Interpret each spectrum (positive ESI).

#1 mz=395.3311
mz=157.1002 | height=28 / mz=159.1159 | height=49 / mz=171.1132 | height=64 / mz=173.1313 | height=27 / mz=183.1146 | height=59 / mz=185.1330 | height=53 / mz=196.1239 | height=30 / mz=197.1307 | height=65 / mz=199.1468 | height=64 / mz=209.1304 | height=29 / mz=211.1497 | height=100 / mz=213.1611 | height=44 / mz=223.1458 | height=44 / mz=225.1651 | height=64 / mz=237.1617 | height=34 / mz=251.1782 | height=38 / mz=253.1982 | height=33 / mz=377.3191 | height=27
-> Best ion formula, uncertain: C28H43O+. A better scan would help confirm this. Retention 6.9 min.

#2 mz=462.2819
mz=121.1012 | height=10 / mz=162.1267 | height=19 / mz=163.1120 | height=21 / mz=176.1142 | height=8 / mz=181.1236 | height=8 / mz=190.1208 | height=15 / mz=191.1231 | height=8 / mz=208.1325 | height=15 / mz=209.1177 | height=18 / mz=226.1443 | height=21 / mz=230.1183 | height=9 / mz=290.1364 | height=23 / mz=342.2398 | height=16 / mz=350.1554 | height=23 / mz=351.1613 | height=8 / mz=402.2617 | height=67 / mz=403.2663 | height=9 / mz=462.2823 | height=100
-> C24H41NNaO6+; most likely C24H41NO6 as [M+Na]+. No structure assigned. Retention 6.9 min.
Fragment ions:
- 121.1012 C9H13+
- 162.1267 C11H16N+
- 163.1120 C11H15O+
- 190.1208 C10H17NNaO+
- 208.1325 C12H18NO2+
- 209.1177 C12H17O3+
- 226.1443 C12H20NO3+
- 230.1183 C14H16NO2+
- 290.1364 C14H21NNaO4+ (loss of C10H20O2)
- 342.2398 C20H33NNaO2+ (loss of C4H8O4)
- 350.1554 C16H25NNaO6+ (loss of C8H16)
- 402.2617 C22H37NNaO4+ (loss of C2H4O2)
- 462.2823 precursor

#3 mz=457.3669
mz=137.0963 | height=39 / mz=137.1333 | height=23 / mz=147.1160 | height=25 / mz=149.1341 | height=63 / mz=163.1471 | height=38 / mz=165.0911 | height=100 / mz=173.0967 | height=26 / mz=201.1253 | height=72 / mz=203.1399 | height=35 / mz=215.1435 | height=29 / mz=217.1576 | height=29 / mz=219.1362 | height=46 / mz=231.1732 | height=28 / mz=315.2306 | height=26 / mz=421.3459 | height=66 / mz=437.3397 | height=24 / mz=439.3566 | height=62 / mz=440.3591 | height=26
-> The ion is C30H49O3+. A better scan would help confirm this. Retention 7.3 min.
Fragment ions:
- 137.0963 C9H13O+
- 137.1333 C10H17+
- 147.1160 C11H15+
- 163.1471 C12H19+
- 165.0911 C10H13O2+
- 173.0967 C12H13O+
- 215.1435 C15H19O+
- 217.1576 C15H21O+
- 231.1732 C16H23O+
- 315.2306 C21H31O2+ (loss of C9H18O)
- 421.3459 C30H45O+ (loss of 2 H2O)
- 439.3566 C30H47O2+ (loss of H2O)

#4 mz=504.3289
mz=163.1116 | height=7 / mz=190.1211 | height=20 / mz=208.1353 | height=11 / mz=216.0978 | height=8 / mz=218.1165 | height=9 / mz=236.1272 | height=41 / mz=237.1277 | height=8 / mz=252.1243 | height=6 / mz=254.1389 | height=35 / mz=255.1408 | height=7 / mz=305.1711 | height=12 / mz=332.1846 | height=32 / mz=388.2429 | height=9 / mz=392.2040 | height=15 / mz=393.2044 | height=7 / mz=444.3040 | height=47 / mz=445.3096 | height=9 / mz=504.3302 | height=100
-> Best ion formula, uncertain: C27H47NNaO6+. Retention 7.6 min.
Fragment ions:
- 163.1116 C11H15O+
- 218.1165 C13H16NO2+
- 236.1272 C13H18NO3+
- 254.1389 C13H20NO4+
- 305.1711 C16H26NaO4+ (loss of C11H21NO2)
- 332.1846 C17H27NNaO4+ (loss of C10H20O2)
- 392.2040 C19H31NNaO6+ (loss of C8H16)
- 504.3302 precursor

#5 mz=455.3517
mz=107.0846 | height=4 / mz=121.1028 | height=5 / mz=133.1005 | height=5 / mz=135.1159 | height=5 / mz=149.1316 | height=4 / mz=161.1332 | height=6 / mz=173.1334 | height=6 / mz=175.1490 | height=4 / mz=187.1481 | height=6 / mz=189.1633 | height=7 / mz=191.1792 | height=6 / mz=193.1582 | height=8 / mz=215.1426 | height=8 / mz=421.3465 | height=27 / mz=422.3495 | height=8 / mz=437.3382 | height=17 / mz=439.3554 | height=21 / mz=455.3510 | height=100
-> C30H47O3+; most likely C30H46O3 as [M+H]+. No structure assigned. Retention 7.4 min.

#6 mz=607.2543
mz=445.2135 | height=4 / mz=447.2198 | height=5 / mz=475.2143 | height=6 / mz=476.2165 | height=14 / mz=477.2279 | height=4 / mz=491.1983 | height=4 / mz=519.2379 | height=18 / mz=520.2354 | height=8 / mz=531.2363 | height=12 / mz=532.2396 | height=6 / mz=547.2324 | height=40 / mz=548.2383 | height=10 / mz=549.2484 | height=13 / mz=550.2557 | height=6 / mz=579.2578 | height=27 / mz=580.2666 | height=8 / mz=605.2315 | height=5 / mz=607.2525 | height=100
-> Best ion formula, uncertain: C35H35N4O6+. A better scan would help confirm this. Retention 7.0 min.
Fragment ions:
- 476.2165 C27H30N3O5+ (loss of C8H5NO)
- 519.2379 C32H31N4O3+ (loss of C3H4O3)
- 520.2354 C33H32N2O4+•
- 547.2324 C33H31N4O4+ (loss of C2H4O2)
- 549.2484 C33H33N4O4+ (loss of C2H2O2)
- 550.2557 C33H34N4O4+•
- 579.2578 C34H35N4O5+ (loss of CO)
- 607.2525 precursor

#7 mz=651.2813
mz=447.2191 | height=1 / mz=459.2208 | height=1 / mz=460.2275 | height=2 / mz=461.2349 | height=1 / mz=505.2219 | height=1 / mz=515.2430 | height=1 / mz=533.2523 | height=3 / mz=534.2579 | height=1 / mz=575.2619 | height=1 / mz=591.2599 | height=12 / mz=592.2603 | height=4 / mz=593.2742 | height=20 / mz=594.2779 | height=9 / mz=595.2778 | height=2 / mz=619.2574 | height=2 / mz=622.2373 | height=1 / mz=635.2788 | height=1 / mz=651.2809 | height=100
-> Best ion formula, uncertain: C37H39N4O7+. A better scan would help confirm this. Retention 7.6 min.
Fragment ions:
- 460.2275 C32H30NO2+ (loss of C5H9N3O5)
- 591.2599 C35H35N4O5+ (loss of C2H4O2)
- 593.2742 C35H37N4O5+ (loss of C2H2O2)
- 619.2574 C36H35N4O6+ (loss of CH4O)
- 651.2809 precursor

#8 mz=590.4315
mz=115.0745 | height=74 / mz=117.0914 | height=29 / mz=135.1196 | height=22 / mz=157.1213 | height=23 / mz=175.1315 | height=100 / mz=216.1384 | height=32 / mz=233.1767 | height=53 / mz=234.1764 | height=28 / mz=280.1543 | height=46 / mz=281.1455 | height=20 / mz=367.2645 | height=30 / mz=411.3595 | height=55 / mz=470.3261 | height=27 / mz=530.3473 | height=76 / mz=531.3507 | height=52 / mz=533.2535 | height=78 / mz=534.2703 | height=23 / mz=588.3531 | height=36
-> By mass alone: 117.0914 C6H13O2+. No confident formula. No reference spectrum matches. Retention 7.6 min.

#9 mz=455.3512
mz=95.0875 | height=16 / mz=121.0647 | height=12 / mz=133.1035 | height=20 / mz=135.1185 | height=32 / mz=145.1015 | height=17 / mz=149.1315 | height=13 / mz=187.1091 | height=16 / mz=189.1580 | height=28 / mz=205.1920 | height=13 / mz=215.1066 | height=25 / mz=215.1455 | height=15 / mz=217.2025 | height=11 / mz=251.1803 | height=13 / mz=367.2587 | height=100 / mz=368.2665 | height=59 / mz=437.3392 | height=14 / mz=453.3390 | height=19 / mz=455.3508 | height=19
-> The ion is C30H47O3+. Much of the strong signal is not assigned to this ion. Retention 7.8 min.

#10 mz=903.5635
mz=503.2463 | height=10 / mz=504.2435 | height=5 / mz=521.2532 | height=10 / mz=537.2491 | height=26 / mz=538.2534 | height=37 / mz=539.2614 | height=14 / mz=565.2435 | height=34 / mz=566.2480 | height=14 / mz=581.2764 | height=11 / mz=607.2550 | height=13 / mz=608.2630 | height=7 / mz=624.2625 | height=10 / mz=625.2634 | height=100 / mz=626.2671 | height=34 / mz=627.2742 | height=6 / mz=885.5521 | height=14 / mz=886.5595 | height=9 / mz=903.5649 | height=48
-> Best ion formula, uncertain: C55H75N4O7+. A better scan would help confirm this. Retention 7.8 min.
Fragment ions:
- 537.2491 C32H33N4O4+
- 538.2534 C29H36N3O7+
- 539.2614 C29H37N3O7+•
- 565.2435 C33H33N4O5+
- 581.2764 C34H37N4O5+
- 607.2550 C35H35N4O6+
- 608.2630 C37H38NO7+
- 625.2634 C35H37N4O7+
- 885.5521 C55H73N4O6+ (loss of H2O)
- 903.5649 precursor
Structure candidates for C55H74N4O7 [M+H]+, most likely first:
- C=Cc1c(C)c2cc3nc(c4c5nc(cc6[nH]c(cc1[nH]2)c(C)c6CC)C(C)=C5C(=O)OC4(O)C(=O)OC)C(CCC(=O)OCC=C(C)CCCC(C)CCCC(C)CCCC(C)C)C3C, p=0.10
- C=Cc1c(C)c2cc3nc(c4c5nc(cc6[nH]c(cc1[nH]2)c(C)c6CC)C(C)=C5C1(O)OOC41C(=O)OC)C(CCC(=O)OCC=C(C)CCCC(C)CCCC(C)CCCC(C)C)C3C, p=0.05
- not listed, p=0.85

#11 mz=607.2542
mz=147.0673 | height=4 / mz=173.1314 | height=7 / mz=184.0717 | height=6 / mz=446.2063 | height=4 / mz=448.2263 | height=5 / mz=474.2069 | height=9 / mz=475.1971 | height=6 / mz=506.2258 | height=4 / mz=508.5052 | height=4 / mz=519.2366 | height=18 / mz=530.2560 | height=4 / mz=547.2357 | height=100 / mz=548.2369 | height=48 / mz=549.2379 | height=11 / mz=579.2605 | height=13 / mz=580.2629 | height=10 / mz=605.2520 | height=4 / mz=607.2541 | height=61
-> Best ion formula, uncertain: C35H35N4O6+. A better scan would help confirm this. Retention 7.1 min.
Fragment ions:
- 173.1314 C13H17+
- 184.0717 C7H10N3O3+
- 446.2063 C26H28N3O4+ (loss of C9H7NO2)
- 448.2263 C31H30NO2+ (loss of C4H5N3O4)
- 474.2069 C32H28NO3+ (loss of C3H7N3O3)
- 475.1971 C26H27N4O5+ (loss of C9H8O)
- 519.2366 C32H31N4O3+ (loss of C3H4O3)
- 547.2357 C33H31N4O4+ (loss of C2H4O2)
- 579.2605 C34H35N4O5+ (loss of CO)

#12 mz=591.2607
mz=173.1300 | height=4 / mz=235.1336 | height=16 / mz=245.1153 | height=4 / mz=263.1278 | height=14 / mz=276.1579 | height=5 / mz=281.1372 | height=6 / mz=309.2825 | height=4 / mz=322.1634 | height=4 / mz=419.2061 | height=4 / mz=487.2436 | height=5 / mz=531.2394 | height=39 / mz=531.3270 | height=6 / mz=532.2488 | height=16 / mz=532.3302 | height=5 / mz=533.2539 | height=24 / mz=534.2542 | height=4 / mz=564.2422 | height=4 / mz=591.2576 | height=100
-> Best ion formula, uncertain: C35H35N4O5+. A better scan would help confirm this. Retention 7.8 min.
Fragment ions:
- 235.1336 C14H19O3+
- 245.1153 C13H15N3O2+•
- 281.1372 C15H21O5+
- 419.2061 C24H27N4O3+ (loss of C11H8O2)
- 531.2394 C33H31N4O3+ (loss of C2H4O2)
- 533.2539 C33H33N4O3+ (loss of C2H2O2)
- 591.2576 precursor

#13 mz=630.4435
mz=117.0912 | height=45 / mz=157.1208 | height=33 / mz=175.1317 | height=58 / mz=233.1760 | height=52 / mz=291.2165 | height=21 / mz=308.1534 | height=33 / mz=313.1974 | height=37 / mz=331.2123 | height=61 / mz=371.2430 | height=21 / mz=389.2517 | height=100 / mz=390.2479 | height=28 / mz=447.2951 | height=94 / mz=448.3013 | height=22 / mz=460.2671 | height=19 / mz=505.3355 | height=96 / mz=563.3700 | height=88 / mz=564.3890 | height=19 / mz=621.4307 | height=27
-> By mass alone: 117.0912 C6H13O2+. No confident formula. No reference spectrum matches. Retention 7.8 min.

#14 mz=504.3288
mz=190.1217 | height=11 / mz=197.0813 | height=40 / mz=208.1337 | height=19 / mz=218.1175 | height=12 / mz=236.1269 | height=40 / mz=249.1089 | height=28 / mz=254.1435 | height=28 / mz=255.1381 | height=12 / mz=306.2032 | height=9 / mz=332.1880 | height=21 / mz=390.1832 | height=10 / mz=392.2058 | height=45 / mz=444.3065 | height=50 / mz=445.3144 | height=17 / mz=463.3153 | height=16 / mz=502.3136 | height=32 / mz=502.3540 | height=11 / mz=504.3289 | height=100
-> Best ion formula, uncertain: C27H47NNaO6+. Retention 7.5 min.
Fragment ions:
- 190.1217 C12H16NO+
- 197.0813 C10H13O4+
- 208.1337 C12H18NO2+
- 218.1175 C13H16NO2+
- 236.1269 C13H18NO3+
- 249.1089 C12H18NaO4+
- 255.1381 C17H19O2+
- 306.2032 C16H29NNaO3+ (loss of C11H18O3)
- 392.2058 C19H31NNaO6+ (loss of C8H16)
- 444.3065 C25H43NNaO4+ (loss of C2H4O2)
- 445.3144 C25H44NNaO4+•
- 504.3289 precursor

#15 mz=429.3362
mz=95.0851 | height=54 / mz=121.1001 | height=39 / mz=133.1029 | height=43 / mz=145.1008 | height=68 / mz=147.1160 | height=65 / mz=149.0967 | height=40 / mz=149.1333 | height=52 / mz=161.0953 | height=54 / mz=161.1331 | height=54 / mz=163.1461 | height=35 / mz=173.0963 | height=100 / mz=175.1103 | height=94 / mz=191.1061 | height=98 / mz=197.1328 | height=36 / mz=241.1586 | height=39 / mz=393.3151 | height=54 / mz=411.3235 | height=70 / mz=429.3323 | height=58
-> Neutral losses: 2 H2O to 393.3151. By mass alone: 161.1331 C12H17+, 149.0967 C10H13O+, 147.1160 C11H15+, 145.1008 C11H13+, 95.0851 C7H11+. No confident formula. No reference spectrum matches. Retention 7.9 min.

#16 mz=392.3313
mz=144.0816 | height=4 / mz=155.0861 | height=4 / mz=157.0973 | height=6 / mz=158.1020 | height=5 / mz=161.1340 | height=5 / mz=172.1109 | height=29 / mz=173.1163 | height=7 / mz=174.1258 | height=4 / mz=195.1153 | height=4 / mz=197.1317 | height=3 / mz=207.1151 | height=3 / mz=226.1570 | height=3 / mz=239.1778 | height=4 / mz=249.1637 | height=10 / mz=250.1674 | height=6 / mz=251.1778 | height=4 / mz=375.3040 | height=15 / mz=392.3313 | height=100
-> Best ion formula, uncertain: C28H42N+. A better scan would help confirm this. Retention 7.4 min.

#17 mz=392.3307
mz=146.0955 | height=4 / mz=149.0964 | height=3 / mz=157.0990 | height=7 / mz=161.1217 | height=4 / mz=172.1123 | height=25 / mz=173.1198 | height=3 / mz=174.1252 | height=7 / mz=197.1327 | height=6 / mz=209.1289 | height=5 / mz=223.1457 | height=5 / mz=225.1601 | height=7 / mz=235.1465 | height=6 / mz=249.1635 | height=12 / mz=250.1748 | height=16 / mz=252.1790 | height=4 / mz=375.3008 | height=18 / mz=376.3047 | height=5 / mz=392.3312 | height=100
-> Best ion formula, uncertain: C28H42N+. A better scan would help confirm this. Retention 7.4 min.

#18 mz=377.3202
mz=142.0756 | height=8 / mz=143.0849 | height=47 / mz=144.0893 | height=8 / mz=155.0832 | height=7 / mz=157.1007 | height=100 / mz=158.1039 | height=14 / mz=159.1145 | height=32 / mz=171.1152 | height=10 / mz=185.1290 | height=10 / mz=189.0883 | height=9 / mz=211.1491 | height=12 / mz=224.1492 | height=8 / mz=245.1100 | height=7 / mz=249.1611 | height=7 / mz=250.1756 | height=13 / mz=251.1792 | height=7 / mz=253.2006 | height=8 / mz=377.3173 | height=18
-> Best ion formula, uncertain: C28H41+. Retention 6.9 min.
Fragment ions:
- 143.0849 C11H11+
- 157.1007 C12H13+
- 211.1491 C16H19+ (loss of C12H22)
- 251.1792 C19H23+ (loss of C9H18)
- 377.3173 precursor

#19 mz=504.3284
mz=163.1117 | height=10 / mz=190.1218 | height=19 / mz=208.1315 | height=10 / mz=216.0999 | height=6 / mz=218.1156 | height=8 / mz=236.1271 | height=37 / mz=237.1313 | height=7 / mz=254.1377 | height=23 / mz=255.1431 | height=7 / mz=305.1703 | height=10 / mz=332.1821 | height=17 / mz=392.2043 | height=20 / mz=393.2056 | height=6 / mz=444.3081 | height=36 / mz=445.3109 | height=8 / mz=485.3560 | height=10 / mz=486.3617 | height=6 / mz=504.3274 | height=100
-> Best ion formula, uncertain: C27H47NNaO6+. Retention 7.6 min.
Fragment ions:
- 163.1117 C11H15O+
- 190.1218 C12H16NO+
- 208.1315 C10H19NNaO2+
- 216.0999 C11H15NNaO2+
- 218.1156 C11H17NNaO2+
- 236.1271 C13H18NO3+
- 254.1377 C13H20NO4+
- 332.1821 C17H27NNaO4+ (loss of C10H20O2)
- 392.2043 C19H31NNaO6+ (loss of C8H16)
- 444.3081 C25H43NNaO4+ (loss of C2H4O2)
- 504.3274 precursor

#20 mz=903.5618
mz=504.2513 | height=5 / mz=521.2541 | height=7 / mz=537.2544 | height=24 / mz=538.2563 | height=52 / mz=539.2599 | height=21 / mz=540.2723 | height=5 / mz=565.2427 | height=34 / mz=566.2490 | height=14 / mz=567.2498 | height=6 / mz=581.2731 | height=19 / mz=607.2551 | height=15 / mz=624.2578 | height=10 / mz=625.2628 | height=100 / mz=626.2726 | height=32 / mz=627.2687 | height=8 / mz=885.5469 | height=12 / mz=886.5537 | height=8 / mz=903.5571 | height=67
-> Best ion formula, uncertain: C55H75N4O7+. A better scan would help confirm this. Retention 7.8 min.
Fragment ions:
- 565.2427 C33H33N4O5+
- 581.2731 C34H37N4O5+
- 607.2551 C35H35N4O6+
- 624.2578 C35H36N4O7+•
- 625.2628 C35H37N4O7+
- 626.2726 C35H38N4O7+•
- 903.5571 precursor
Structure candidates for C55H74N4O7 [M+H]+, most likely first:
- C=Cc1c(C)c2cc3nc(c4c5nc(cc6[nH]c(cc1[nH]2)c(C)c6CC)C(C)=C5C(=O)OC4(O)C(=O)OC)C(CCC(=O)OCC=C(C)CCCC(C)CCCC(C)CCCC(C)C)C3C, p=0.10
- C=Cc1c(C)c2cc3nc(c4c5nc(cc6[nH]c(cc1[nH]2)c(C)c6CC)C(C)=C5C1(O)OOC41C(=O)OC)C(CCC(=O)OCC=C(C)CCCC(C)CCCC(C)CCCC(C)C)C3C, p=0.05
- not listed, p=0.85

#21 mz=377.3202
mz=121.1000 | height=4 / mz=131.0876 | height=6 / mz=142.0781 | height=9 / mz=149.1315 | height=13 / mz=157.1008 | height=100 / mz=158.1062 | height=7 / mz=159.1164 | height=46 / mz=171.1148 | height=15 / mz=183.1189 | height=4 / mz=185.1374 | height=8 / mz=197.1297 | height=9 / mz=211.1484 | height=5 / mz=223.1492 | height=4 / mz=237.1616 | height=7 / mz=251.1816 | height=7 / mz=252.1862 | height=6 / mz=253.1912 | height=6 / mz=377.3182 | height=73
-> The ion is C28H41+. A better scan would help confirm this. Retention 7.2 min.
Fragment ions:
- 149.1315 C11H17+
- 157.1008 C12H13+
- 159.1164 C12H15+
- 211.1484 C16H19+ (loss of C12H22)
- 377.3182 precursor

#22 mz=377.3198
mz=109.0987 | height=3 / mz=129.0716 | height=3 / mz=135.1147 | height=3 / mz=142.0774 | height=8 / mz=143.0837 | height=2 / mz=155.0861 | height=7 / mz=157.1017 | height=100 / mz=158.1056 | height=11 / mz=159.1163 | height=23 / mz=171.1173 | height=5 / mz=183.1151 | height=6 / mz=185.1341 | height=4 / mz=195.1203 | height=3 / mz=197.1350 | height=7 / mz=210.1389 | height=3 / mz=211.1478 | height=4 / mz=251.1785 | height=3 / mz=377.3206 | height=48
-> Best ion formula, uncertain: C28H41+. Retention 7.9 min.
Fragment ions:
- 155.0861 C12H11+
- 157.1017 C12H13+
- 159.1163 C12H15+
- 171.1173 C13H15+
- 211.1478 C16H19+ (loss of C12H22)
- 377.3206 precursor

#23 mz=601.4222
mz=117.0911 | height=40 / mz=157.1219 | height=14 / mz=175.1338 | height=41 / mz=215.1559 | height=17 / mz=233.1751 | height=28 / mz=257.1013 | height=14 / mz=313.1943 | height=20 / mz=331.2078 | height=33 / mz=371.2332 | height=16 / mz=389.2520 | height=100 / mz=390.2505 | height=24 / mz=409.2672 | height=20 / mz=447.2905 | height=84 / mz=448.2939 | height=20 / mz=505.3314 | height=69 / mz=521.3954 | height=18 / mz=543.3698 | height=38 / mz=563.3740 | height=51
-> Best ion formula, uncertain: C40H57O4+. A better scan would help confirm this. Retention 7.6 min.

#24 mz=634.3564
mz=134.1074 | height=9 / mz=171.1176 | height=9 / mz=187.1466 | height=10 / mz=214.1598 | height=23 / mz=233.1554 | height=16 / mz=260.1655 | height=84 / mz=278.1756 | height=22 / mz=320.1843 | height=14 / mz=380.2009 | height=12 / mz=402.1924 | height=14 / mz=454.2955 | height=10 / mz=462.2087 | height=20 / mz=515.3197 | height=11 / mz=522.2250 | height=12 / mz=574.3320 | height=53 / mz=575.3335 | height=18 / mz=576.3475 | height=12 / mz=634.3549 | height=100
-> Best ion formula, uncertain: C32H53NNaO10+. Retention 7.0 min.
Fragment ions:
- 171.1176 C13H15+
- 214.1598 C15H20N+
- 260.1655 C16H22NO2+
- 278.1756 C16H24NO3+
- 462.2087 C22H33NNaO8+ (loss of C10H20O2)
- 574.3320 C30H49NNaO8+ (loss of C2H4O2)
- 576.3475 C30H51NNaO8+ (loss of C2H2O2)
- 634.3549 precursor

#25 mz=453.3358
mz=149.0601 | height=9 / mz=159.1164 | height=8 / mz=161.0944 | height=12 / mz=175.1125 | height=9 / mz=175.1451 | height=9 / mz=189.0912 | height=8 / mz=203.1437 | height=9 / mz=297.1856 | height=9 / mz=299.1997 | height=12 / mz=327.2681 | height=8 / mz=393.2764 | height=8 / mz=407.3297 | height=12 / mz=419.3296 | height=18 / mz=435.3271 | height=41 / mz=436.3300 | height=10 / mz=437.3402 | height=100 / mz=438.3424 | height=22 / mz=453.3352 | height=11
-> The ion is C30H45O3+. Retention 7.7 min.

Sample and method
Organism or sample type: Atta texana
MS platform: maXis
Material: ant trash material
Method: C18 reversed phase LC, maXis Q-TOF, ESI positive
Extract: dichloromethane-methanol (2:1)
Setting: trash location TM
Study: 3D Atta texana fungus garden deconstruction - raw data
